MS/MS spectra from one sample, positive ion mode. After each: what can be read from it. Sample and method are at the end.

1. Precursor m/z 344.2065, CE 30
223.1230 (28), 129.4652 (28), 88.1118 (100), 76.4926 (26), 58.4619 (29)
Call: Ion formula probably C17H30NO6+. A better scan would help confirm this. Some main peaks are unassigned, so the spectrum may be mixed. The spectrum may be mixed. Retention time: 27.6 min.

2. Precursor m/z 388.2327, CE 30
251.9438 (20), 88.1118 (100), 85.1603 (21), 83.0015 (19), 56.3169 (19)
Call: Ion formula probably C19H34NO7+. Another ion of the same compound would help confirm this. The spectrum may be mixed. Retention time: 27.6 min.
Peak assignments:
- 88.1118 C5H14N+

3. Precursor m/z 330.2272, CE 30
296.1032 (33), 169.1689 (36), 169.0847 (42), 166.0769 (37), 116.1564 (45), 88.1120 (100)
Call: Ion formula probably C17H32NO5+. The spectrum may be mixed. Retention time: 27.6 min.
Peak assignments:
- 88.1120 C5H14N+
- 166.0769 C13H10+•
- 169.0847 C9H13O3+ (C8H19NO2 lost)

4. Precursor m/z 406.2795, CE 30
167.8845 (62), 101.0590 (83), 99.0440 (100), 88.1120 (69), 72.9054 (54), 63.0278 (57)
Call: Ion formula probably C20H40NO7+. A better scan would help confirm this. The spectrum may be mixed. Retention time: 27.6 min.
Peak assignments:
- 88.1120 C5H14N+
- 99.0440 C5H7O2+
- 101.0590 C5H9O2+

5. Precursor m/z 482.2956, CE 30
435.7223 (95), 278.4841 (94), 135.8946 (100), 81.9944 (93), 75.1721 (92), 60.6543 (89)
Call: Ion formula probably C22H44NO10+. Another ion of the same compound would help confirm this. Some main peaks are unassigned, so the spectrum may be mixed. Retention time: 27.6 min.

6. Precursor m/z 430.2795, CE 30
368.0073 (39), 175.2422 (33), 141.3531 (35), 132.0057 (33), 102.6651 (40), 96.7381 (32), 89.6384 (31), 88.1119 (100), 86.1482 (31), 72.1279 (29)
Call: Ion formula probably C22H40NO7+. Another ion of the same compound would help confirm this. Some main peaks are unassigned, so the spectrum may be mixed. The spectrum may be mixed. Retention time: 27.6 min.

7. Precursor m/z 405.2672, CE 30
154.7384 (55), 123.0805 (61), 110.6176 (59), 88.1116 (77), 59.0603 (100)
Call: Ion formula probably C20H38NO7+. What was isolated is the M+1 isotope of that ion. The spectrum may be mixed. Retention time: 27.6 min.

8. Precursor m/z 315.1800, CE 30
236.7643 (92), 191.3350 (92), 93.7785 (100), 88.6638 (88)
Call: Ion formula probably C16H27O6+. A better scan would help confirm this. Some main peaks are unassigned, so the spectrum may be mixed. The spectrum may be mixed. Retention time: 27.6 min.

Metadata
Source: Caenorhabditis elegans
Acquired on: Thermo Orbitrap ID-X Tribrid
Sample: genotype: osm-8(dr170) ptr-23(dr180) double mutant; method: positive mode lipidomics, C18; medium: NGM plates with OP50, 51 mM NaCl; material: whole worms (day 1 adults); time: day 1 adult; sample source: C.Elegans tissue
Dataset: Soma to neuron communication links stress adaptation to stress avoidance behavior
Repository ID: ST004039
